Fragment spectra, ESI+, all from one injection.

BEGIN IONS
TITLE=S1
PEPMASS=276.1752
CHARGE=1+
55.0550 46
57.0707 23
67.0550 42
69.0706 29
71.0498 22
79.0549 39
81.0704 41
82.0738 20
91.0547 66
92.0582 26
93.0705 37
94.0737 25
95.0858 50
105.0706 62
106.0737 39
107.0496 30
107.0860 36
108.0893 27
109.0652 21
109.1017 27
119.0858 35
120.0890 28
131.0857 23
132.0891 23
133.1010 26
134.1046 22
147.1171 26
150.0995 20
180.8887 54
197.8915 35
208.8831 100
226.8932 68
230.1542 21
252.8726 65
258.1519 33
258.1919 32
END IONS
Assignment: Best ion formula, uncertain: C20H22N+. A better scan would help confirm this. Observed at 321 s.

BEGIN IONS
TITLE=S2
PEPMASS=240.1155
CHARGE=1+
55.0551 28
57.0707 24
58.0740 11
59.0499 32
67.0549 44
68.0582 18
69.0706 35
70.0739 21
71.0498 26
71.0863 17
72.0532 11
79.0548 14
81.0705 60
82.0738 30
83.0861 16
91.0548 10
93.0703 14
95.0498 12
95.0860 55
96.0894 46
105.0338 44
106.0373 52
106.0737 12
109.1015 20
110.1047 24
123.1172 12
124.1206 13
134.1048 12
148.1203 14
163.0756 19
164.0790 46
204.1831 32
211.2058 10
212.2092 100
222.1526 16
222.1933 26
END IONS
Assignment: Best ion formula, uncertain: C13H19ClNO+. A better scan would help confirm this. Observed at 323 s.

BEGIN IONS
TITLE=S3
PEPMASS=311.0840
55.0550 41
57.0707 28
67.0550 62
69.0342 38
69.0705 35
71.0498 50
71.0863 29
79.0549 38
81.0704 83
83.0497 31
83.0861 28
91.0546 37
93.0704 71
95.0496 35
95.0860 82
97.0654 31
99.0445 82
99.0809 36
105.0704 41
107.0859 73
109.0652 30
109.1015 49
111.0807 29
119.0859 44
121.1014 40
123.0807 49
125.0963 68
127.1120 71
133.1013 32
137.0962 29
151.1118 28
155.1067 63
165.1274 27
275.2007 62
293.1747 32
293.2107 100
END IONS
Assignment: By mass alone: 119.0859 C9H11+, 109.1015 C8H13+, 107.0859 C8H11+, 95.0860 C7H11+, 93.0704 C7H9+, 81.0704 C6H9+, 71.0498 C4H7O+, 67.0550 C5H7+. No formula scored well. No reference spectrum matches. Observed at 337 s.

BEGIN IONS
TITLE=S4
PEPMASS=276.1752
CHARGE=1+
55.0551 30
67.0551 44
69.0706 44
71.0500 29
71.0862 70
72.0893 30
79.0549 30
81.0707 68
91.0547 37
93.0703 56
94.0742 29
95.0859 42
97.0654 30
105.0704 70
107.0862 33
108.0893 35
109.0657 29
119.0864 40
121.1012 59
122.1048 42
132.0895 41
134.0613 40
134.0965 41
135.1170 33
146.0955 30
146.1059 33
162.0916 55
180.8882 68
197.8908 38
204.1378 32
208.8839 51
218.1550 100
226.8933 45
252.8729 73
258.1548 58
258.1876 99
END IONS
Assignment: Best ion formula, uncertain: C20H22N+. A better scan would help confirm this. Observed at 363 s.

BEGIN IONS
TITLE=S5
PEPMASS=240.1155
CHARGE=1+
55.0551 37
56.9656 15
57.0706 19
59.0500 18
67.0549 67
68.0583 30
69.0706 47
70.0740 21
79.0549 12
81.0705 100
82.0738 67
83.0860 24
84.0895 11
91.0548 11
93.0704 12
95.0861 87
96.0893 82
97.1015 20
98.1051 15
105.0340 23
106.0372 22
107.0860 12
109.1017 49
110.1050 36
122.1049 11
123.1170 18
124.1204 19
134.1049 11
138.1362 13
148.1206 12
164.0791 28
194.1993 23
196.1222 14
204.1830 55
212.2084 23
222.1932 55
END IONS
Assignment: By mass alone: 109.1017 C8H13+, 97.1015 C7H13+, 95.0861 C7H11+, 83.0860 C6H11+, 81.0705 C6H9+, 69.0706 C5H9+, 67.0549 C5H7+, 55.0551 C4H7+. No formula scored well. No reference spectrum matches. Observed at 369 s.

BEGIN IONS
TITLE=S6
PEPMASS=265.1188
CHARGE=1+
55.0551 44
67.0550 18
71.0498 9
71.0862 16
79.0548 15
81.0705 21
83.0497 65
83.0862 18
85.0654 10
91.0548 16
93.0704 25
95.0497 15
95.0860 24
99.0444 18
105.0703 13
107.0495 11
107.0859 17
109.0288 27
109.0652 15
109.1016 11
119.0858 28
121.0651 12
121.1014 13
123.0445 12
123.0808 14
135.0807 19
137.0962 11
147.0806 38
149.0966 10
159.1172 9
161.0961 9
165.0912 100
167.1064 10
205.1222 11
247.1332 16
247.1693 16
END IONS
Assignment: Peaks explained: 165.0912 C10H13O2+, 83.0497 C5H7O+, 55.0551 C4H7+. Best ion formula, uncertain: C13H17N2O4+. (p = 0.60). Observed at 372 s.

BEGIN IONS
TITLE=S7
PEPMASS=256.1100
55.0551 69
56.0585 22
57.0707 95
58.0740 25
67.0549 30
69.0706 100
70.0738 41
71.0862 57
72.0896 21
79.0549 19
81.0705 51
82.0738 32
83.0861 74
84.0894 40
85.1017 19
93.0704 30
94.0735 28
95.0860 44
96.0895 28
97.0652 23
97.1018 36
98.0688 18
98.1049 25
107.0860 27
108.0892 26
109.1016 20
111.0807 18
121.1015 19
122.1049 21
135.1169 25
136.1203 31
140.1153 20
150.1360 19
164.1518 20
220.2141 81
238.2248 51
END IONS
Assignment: Best ion formula, uncertain: C13H19ClNO2+. A better scan would help confirm this. (p = 0.75). Observed at 378 s.

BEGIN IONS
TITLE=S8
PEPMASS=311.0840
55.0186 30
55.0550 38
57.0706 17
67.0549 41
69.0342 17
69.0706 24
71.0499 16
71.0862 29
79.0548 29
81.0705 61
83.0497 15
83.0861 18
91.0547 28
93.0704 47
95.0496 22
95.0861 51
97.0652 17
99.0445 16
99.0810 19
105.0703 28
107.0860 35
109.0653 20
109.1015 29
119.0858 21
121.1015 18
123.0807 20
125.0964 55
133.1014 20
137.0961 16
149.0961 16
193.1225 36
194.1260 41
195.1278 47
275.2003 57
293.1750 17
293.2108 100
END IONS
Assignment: By mass alone: 109.1015 C8H13+, 107.0860 C8H11+, 95.0861 C7H11+, 93.0704 C7H9+, 81.0705 C6H9+, 67.0549 C5H7+, 55.0550 C4H7+, 55.0186 C3H3O+. No formula scored well. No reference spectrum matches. Observed at 379 s.

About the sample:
Source given for the study: chemicals
Acquired on: Q Exactive Plus
Time: 45 min
Setting: Metal surface
Dose: 0.01 uM
Material: hydroxybupropion
Title: Swabbing Project Massive Documents data
Keywords: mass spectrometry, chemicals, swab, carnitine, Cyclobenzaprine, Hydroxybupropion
